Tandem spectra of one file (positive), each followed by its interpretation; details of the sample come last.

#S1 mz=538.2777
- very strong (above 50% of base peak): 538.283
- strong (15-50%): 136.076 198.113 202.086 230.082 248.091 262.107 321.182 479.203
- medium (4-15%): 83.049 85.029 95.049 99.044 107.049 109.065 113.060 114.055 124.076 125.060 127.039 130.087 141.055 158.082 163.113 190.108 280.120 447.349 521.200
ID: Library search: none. No formula scored well. Losses from the precursor: C3H9N to 479.203. By mass alone: 163.113 C11H15O+, 141.055 C7H9O3+, 136.076 C8H10NO+, 130.087 C6H12NO2+, 127.039 C6H7O3+, 125.060 C7H9O2+, 124.076 C7H10NO+, 114.055 C5H8NO2+, 113.060 C6H9O2+, 109.065 C7H9O+, 107.049 C7H7O+, 99.044 C5H7O2+, 95.049 C6H7O+, 85.029 C4H5O2+, 83.049 C5H7O+. Often a marker: 136.076 (tyrosine immonium); isomers are possible. It comes off at 5.0 min.

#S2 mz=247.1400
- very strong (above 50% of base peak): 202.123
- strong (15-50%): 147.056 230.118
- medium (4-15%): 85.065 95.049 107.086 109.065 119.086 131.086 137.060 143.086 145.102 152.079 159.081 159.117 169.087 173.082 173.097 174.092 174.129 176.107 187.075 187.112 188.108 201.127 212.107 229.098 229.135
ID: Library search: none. No formula scored well. By mass alone: 174.129 C12H16N+, 119.086 C9H11+, 107.086 C8H11+, 95.049 C6H7O+. It comes off at 5.0 min.

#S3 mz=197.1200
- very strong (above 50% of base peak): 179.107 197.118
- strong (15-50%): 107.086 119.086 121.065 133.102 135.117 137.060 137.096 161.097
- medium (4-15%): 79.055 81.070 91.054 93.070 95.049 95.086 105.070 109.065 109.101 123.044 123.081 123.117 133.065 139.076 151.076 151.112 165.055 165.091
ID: Ion C11H17O3+, likely [M+H]+ of C11H16O3; structure open. It comes off at 5.0 min.
Chance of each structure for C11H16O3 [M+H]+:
- Loliolide, CC1(C)CC(O)CC2(C)OC(=O)C=C12 (29%)
- none of these (71%)
Peaks:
- 197.118 = precursor
- 179.107 = C11H15O2+ (loss of H2O)
- 165.091 = C10H13O2+ (loss of CH4O)
- 161.097 = C11H13O+ (loss of 2 H2O)
- 151.112 = C10H15O+ (loss of CH2O2)
- 151.076 = C9H11O2+ (loss of C2H6O)
- 139.076 = C8H11O2+ (loss of C3H6O)
- 137.096 = C9H13O+ (loss of C2H4O2)
- 137.060 = C8H9O2+ (loss of C3H8O)
- 135.117 = C10H15+ (loss of CH2O3)
- 133.102 = C10H13+ (loss of CH2O2 + H2O)
- 133.065 = C9H9O+ (loss of C2H8O2)
- 123.117 = C9H15+ (loss of C2H2O3)
- 123.081 = C8H11O+ (loss of C3H6O2)
- 123.044 = C7H7O2+ (loss of C4H10O)
- 121.065 = C8H9O+ (loss of C3H8O2)
- 119.086 = C9H11+ (loss of C2H6O3)
- 109.101 = C8H13+ (loss of C3H4O3)
- 109.065 = C7H9O+ (loss of C4H8O2)
- 107.086 = C8H11+ (loss of C3H6O3)
- 105.070 = C8H9+ (loss of C3H8O3)
- 95.086 = C7H11+ (loss of C4H6O3)
- 95.049 = C6H7O+ (loss of C5H10O2)
- 93.070 = C7H9+ (loss of C4H8O3)
- 91.054 = C7H7+ (loss of C4H10O3)
- 81.070 = C6H9+ (loss of C5H8O3)
- 79.055 = C6H7+ (loss of C5H10O3)

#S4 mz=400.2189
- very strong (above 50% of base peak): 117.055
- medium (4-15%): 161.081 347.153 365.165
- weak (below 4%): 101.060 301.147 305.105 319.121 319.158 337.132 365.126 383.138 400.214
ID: [M+NH4]+ of C16H30O10; a weak lead is COC(=O)COCCOCCOCCOCCOCCOCC(=O)OC or something close to it. Class: Carboxylic acids and derivatives. It comes off at 5.0 min.
Chance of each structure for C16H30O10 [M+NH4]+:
- COC(=O)COCCOCCOCCOCCOCCOCC(=O)OC (7%)
- O=C(O)CCOCCOCCOCCOCCOCCOCCC(=O)O (7%)
- none of these (86%)
Peaks:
- 161.081 = C7H13O4+
- 117.055 = C5H9O3+

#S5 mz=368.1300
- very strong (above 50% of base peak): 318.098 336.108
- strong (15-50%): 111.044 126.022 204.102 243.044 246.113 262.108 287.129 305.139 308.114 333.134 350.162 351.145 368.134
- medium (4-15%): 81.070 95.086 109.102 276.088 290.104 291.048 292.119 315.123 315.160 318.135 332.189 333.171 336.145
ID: Likely metal adduct ion. It comes off at 5.0 min.

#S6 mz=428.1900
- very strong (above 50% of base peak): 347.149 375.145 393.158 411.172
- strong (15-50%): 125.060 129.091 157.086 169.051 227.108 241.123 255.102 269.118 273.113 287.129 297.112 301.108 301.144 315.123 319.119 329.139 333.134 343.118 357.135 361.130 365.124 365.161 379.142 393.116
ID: Ion C20H30NO9+, likely [M+NH4]+ of C20H26O9; structure open. It comes off at 5.1 min.
Peaks:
- 375.145 = C20H23O7+ (loss of 2 H2O + NH3)
- 365.161 = C19H25O7+ (loss of CH5NO2)
- 365.124 = C18H21O8+ (loss of C2H9NO)
- 361.130 = C19H21O7+ (loss of CH9NO2)
- 357.135 = C20H21O6+ (loss of H9NO3)
- 347.149 = C19H23O6+ (loss of CH7NO3)
- 343.118 = C19H19O6+ (loss of CH11NO3)
- 333.134 = C18H21O6+ (loss of C2H9NO3)
- 329.139 = C19H21O5+ (loss of CH9NO4)
- 319.119 = C17H19O6+ (loss of C3H11NO3)
- 315.123 = C18H19O5+ (loss of C2H11NO4)
- 301.144 = C18H21O4+ (loss of C2H9NO5)
- 301.108 = C17H17O5+ (loss of C3H13NO4)
- 297.112 = C18H17O4+ (loss of C2H13NO5)
- 287.129 = C17H19O4+ (loss of C3H11NO5)
- 269.118 = C17H17O3+ (loss of C3H13NO6)
- 169.051 = C8H9O4+
- 157.086 = C8H13O3+
- 129.091 = C7H13O2+
- 125.060 = C7H9O2+

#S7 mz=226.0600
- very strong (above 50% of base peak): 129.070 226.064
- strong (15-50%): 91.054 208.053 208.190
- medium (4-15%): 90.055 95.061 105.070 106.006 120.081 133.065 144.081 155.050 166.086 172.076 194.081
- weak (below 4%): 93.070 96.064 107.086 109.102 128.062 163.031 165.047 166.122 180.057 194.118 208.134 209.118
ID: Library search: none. No formula scored well. By mass alone: 105.070 C8H9+, 95.061 C5H7N2+, 91.054 C7H7+, 90.055 C3H8NO2+. Often a marker: 91.054 (benzyl or tropylium); isomers are possible. It comes off at 5.1 min.

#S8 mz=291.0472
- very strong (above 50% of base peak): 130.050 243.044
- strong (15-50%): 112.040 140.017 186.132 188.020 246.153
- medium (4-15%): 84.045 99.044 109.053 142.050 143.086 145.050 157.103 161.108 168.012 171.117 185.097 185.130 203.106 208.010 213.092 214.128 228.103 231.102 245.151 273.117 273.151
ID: Tentative composition C10H15N2O4S2+. A better scan would help confirm this. It comes off at 5.1 min.
Peaks:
- 243.044 = C9H11N2O4S+ (loss of CH4S)
- 208.010 = C6H10NO3S2+ (loss of C4H5NO)
- 188.020 = C7H10NOS2+ (loss of C3H5NO3)
- 168.012 = C7H6NO2S+ (loss of C3H9NO2S)
- 145.050 = C6H9O4+ (loss of C4H6N2S2)
- 142.050 = C6H8NO3+ (loss of C4H7NOS2)
- 140.017 = C6H6NOS+ (loss of C4H9NO3S)
- 130.050 = C5H8NO3+ (loss of C5H7NOS2)
- 112.040 = C5H6NO2+ (loss of C5H9NO2S2)
- 99.044 = C5H7O2+ (loss of C5H8N2O2S2)
- 84.045 = C4H6NO+

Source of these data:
Source given for the study: environmental samples
Mass spectrometer: Q Exactive
Sample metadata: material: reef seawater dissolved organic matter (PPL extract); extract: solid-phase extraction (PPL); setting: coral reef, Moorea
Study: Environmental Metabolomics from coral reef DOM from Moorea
